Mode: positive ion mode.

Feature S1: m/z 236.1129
    mz:204.0867 int:0.176 C8H14NO5+
    mz:186.0761 int:0.212 C8H12NO4+
    mz:168.0656 int:0.195 C8H10NO3+
    mz:144.0656 int:0.330 C6H10NO3+
    mz:138.0550 int:1.000 C7H8NO2+
    mz:129.1024 int:0.031
    mz:127.0391 int:0.026
    mz:126.0551 int:0.526 C6H8NO2+
    mz:110.0716 int:0.029
    mz:109.0287 int:0.031
    mz:98.0605 int:0.084 C5H8NO+
    mz:97.0289 int:0.038
    mz:96.0449 int:0.077 C5H6NO+
    mz:86.0970 int:0.054 C5H12N+
    mz:84.0814 int:0.040 C5H10N+
    mz:84.0450 int:0.184 C4H6NO+
Annotation: [M+H]+ of C9H17NO6; probably Methyl 2-acetamido-2-deoxy-glucopyranoside, COC1OC(CO)C(O)C(O)C1NC(C)=O or a near isomer. Class: Organooxygen compounds. (p = 0.77). Observed at 54 s.

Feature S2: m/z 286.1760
    mz:269.1602 int:0.112
    mz:246.1811 int:0.149
    mz:231.1240 int:0.064
    mz:227.1007 int:0.263
    mz:211.1438 int:0.080 C11H19N2O2+
    mz:201.1253 int:0.065
    mz:199.1077 int:0.235 C9H15N2O3+
    mz:197.1282 int:0.065 C10H17N2O2+
    mz:187.1078 int:0.103 C8H15N2O3+
    mz:183.1490 int:0.083 C10H19N2O+
    mz:183.1128 int:0.089 C9H15N2O2+
    mz:175.1191 int:0.076
    mz:173.0921 int:0.695 C7H13N2O3+
    mz:172.1080 int:0.093 C7H14N3O2+
    mz:171.1492 int:0.099 C9H19N2O+
    mz:169.1336 int:0.068 C9H17N2O+
    mz:161.1284 int:0.071 C7H17N2O2+
    mz:155.0815 int:0.096 C7H11N2O2+
    mz:147.1128 int:0.185 C6H15N2O2+
    mz:144.1020 int:0.085 C7H14NO2+
    mz:143.1179 int:0.283 C7H15N2O+
    mz:140.0819 int:0.070 C6H10N3O+
    mz:130.0863 int:0.363 C6H12NO2+
    mz:129.1024 int:0.905 C6H13N2O+
    mz:127.0867 int:0.138 C6H11N2O+
    mz:120.0809 int:0.060
    mz:116.0708 int:0.408 C5H10NO2+
    mz:110.0716 int:0.353 C5H8N3+
    mz:102.0554 int:0.113 C4H8NO2+
    mz:101.0712 int:0.060 C4H9N2O+
    mz:101.0603 int:0.064 C5H9O2+
    mz:98.0604 int:0.082 C5H8NO+
    mz:90.0555 int:0.085 C3H8NO2+
    mz:86.0970 int:0.911 C5H12N+
    mz:84.0814 int:1.000 C5H10N+
    mz:84.0450 int:0.354 C4H6NO+
Annotation: C13H24N3O4+; most likely C13H23N3O4 as [M+H]+. No structure assigned. A better scan would help confirm this. (p = 0.93). Observed at 120 s.
Candidates for C13H23N3O4 [M+H]+, with the chance of each: CC(C)CC(N)C(=O)NCC(=O)N1CCCC1C(=O)O: 19% | Ile-Gly-Pro, CCC(C)C(N)C(=O)NCC(=O)N1CCCC1C(=O)O: 5% | other: 76%

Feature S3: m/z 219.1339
    mz:219.1337 int:0.175 C9H19N2O4+ precursor
    mz:201.1234 int:0.096 C9H17N2O3+
    mz:173.1285 int:0.498 C8H17N2O2+
    mz:170.0923 int:0.055
    mz:161.1283 int:0.025
    mz:160.0756 int:0.026
    mz:159.1128 int:0.141 C7H15N2O2+
    mz:146.0601 int:0.022
    mz:144.1019 int:0.036
    mz:136.0758 int:0.039
    mz:132.1020 int:1.000 C6H14NO2+
    mz:129.1022 int:0.050 C6H13N2O+
    mz:128.1072 int:0.027
    mz:120.0810 int:0.178
    mz:110.0716 int:0.052
    mz:102.0554 int:0.020
    mz:97.0654 int:0.020
    mz:87.0558 int:0.074 C3H7N2O+
    mz:86.0970 int:0.619 C5H12N+
    mz:84.0814 int:0.093 C5H10N+
    mz:84.0449 int:0.022
Annotation: [M+H]+ of C9H18N2O4; a weak lead is Serylleucine, CC(C)CC(NC(=O)C(N)CO)C(=O)O or something close to it. Class: Carboxylic acids and derivatives. (p = 0.69). Observed at 87 s.
Candidates for C9H18N2O4 [M+H]+, with the chance of each: Serylleucine, CC(C)CC(NC(=O)C(N)CO)C(=O)O: 69% | Ser-Ile, CCC(C)C(NC(=O)C(N)CO)C(=O)O: 5% | other: 26%

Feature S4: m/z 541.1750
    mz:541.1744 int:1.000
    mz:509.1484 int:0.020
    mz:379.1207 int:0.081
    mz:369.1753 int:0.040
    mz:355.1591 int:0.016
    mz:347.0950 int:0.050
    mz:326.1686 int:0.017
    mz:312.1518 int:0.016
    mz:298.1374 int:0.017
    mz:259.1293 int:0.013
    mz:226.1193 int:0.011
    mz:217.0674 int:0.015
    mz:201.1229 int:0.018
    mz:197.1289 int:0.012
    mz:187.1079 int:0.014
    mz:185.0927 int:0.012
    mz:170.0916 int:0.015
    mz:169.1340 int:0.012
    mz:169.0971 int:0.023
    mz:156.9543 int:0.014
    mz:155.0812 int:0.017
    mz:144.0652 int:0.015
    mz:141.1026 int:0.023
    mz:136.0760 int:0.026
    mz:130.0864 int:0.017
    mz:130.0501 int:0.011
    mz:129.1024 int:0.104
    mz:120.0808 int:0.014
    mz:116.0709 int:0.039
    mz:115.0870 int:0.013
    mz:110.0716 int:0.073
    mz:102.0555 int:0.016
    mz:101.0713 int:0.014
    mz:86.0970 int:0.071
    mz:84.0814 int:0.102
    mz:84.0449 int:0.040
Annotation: Tentative formulas, best first: C20H30N4NaO12+ (score 0.16, explains 93%); C26H29N4O7S+ (score 0.14, explains 93%). Small ions: 169.1340 C9H17N2O+, 169.0971 C8H13N2O2+, 144.0652 C6H10NO3+, 141.1026 C7H13N2O+, 136.0760 C8H10NO+, 130.0864 C6H12NO2+, 130.0501 C5H8NO3+, 129.1024 C6H13N2O+, 116.0709 C5H10NO2+, 115.0870 C5H11N2O+, 110.0716 C5H8N3+, 102.0555 C4H8NO2+, 101.0713 C4H9N2O+, 86.0970 C5H12N+, 84.0814 C5H10N+, 84.0449 C4H6NO+. Commonly read as 136.0760 (tyrosine immonium), 110.0716 (histidine immonium), 86.0970 (leucine or isoleucine immonium), though other structures fit. Observed at 45 s.

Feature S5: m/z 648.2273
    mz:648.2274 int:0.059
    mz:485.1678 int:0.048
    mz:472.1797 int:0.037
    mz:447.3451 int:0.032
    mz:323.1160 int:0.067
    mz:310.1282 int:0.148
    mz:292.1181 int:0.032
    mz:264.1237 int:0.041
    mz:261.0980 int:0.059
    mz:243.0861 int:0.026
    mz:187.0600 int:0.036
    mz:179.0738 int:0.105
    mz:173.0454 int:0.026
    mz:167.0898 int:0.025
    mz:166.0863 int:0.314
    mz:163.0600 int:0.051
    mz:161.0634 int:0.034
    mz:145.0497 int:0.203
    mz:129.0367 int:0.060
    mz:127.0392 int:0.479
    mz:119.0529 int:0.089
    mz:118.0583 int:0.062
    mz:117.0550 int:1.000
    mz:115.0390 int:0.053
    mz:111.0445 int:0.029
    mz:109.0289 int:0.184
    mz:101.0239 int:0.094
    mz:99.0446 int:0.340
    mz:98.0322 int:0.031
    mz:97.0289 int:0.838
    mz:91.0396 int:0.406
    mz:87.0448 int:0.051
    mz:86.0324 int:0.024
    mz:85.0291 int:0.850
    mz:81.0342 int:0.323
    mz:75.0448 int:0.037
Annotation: Small ions: 145.0497 C6H9O4+, 127.0392 C6H7O3+, 117.0550 C5H9O3+, 115.0390 C5H7O3+, 109.0289 C6H5O2+, 101.0239 C4H5O3+, 99.0446 C5H7O2+, 97.0289 C5H5O2+, 91.0396 C3H7O3+. Observed at 31 s.

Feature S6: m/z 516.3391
    mz:516.3411 int:0.153 C24H46N5O7+ precursor
    mz:314.1710 int:0.072 C14H24N3O5+
    mz:270.1810 int:0.118 C13H24N3O3+
    mz:243.1337 int:0.146 C11H19N2O4+
    mz:242.1497 int:0.055 C11H20N3O3+
    mz:240.1341 int:0.055 C11H18N3O3+
    mz:233.1130 int:0.063 C9H17N2O5+
    mz:229.1540 int:0.056
    mz:229.1184 int:0.082 C10H17N2O4+
    mz:228.1340 int:0.062 C10H18N3O3+
    mz:215.1389 int:0.233 C10H19N2O3+
    mz:213.1596 int:0.099 C11H21N2O2+
    mz:201.1233 int:0.179 C9H17N2O3+
    mz:201.0870 int:0.077 C8H13N2O4+
    mz:199.1805 int:0.066 C11H23N2O+
    mz:197.1285 int:0.056 C10H17N2O2+
    mz:185.1647 int:0.150 C10H21N2O+
    mz:185.1285 int:0.157 C9H17N2O2+
    mz:183.1128 int:0.095 C9H15N2O2+
    mz:176.0917 int:0.147 C7H14NO4+
    mz:173.1284 int:0.104 C8H17N2O2+
    mz:173.0921 int:0.059 C7H13N2O3+
    mz:171.1127 int:0.092 C8H15N2O2+
    mz:157.1335 int:0.189 C8H17N2O+
    mz:146.1175 int:0.075 C7H16NO2+
    mz:144.0655 int:0.092 C6H10NO3+
    mz:143.1179 int:0.158 C7H15N2O+
    mz:134.0812 int:0.079 C5H12NO3+
    mz:129.1023 int:0.434 C6H13N2O+
    mz:120.0809 int:0.072
    mz:116.0708 int:0.268 C5H10NO2+
    mz:110.0716 int:0.082 C5H8N3+
    mz:102.0553 int:0.122 C4H8NO2+
    mz:86.0969 int:1.000 C5H12N+
    mz:84.0813 int:0.521 C5H10N+
    mz:84.0450 int:0.164 C4H6NO+
Annotation: C24H46N5O7+; most likely C24H45N5O7 as [M+H]+. No structure assigned. A better scan would help confirm this. (p = 0.90). Observed at 258 s.

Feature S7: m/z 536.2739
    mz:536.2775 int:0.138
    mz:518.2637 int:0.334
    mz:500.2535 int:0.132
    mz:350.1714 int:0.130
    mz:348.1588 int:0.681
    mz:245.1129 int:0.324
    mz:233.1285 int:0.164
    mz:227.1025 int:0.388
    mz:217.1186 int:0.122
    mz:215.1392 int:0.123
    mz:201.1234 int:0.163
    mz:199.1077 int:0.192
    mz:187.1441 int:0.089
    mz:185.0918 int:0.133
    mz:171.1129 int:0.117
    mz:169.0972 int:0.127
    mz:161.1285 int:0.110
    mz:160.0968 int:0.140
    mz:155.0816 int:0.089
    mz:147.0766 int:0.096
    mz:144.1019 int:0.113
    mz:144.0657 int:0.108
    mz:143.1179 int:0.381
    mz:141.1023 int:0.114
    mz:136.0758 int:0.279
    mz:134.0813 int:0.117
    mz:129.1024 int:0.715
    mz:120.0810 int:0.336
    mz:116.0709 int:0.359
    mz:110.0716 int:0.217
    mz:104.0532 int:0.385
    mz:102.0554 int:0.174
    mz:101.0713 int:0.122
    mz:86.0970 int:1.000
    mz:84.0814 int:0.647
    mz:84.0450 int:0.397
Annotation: Neutral losses: H2O to 518.2637, 2 H2O to 500.2535. Small ions: 171.1129 C8H15N2O2+, 169.0972 C8H13N2O2+, 161.1285 C7H17N2O2+, 160.0968 C7H14NO3+, 155.0816 C7H11N2O2+, 147.0766 C5H11N2O3+, 144.1019 C7H14NO2+, 144.0657 C6H10NO3+, 143.1179 C7H15N2O+, 141.1023 C7H13N2O+, 136.0758 C8H10NO+, 134.0813 C5H12NO3+, 129.1024 C6H13N2O+, 116.0709 C5H10NO2+, 110.0716 C5H8N3+, 102.0554 C4H8NO2+, 101.0713 C4H9N2O+, 86.0970 C5H12N+, 84.0814 C5H10N+, 84.0450 C4H6NO+. Commonly read as 136.0758 (tyrosine immonium), 110.0716 (histidine immonium), 86.0970 (leucine or isoleucine immonium), though other structures fit. Observed at 198 s.

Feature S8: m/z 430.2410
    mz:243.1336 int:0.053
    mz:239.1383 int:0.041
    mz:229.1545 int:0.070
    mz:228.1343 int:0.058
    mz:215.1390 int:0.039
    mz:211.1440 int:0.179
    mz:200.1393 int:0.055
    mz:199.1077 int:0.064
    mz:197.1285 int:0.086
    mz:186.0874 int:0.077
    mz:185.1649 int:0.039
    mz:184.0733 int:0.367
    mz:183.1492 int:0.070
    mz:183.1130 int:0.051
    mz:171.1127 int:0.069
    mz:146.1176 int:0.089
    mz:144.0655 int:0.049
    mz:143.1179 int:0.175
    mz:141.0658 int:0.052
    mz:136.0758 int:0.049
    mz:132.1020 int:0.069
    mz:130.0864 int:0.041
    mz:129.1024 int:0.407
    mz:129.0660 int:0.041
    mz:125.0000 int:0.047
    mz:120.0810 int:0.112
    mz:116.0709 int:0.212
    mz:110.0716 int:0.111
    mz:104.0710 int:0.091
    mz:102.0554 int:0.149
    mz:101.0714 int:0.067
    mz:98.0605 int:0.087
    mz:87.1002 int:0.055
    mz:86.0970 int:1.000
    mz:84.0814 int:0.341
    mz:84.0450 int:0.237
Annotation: Small ions: 171.1127 C8H15N2O2+, 146.1176 C7H16NO2+, 143.1179 C7H15N2O+, 141.0658 C6H9N2O2+, 132.1020 C6H14NO2+, 129.1024 C6H13N2O+, 116.0709 C5H10NO2+, 110.0716 C5H8N3+, 104.0710 C4H10NO2+, 102.0554 C4H8NO2+, 101.0714 C4H9N2O+, 98.0605 C5H8NO+, 86.0970 C5H12N+, 84.0814 C5H10N+, 84.0450 C4H6NO+. Commonly read as 84.0814 (lysine or pipecolate immonium), 84.0450 (glutamate or glutamine fragment), though other structures fit. Observed at 252 s.

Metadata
Organism listed for the study: Lingulodinium
Instrument: Q Exactive
Setting: coastal pier, red tide bloom
Method: positive mode
Material: seawater dissolved organic matter (PPL extracted)
Dataset: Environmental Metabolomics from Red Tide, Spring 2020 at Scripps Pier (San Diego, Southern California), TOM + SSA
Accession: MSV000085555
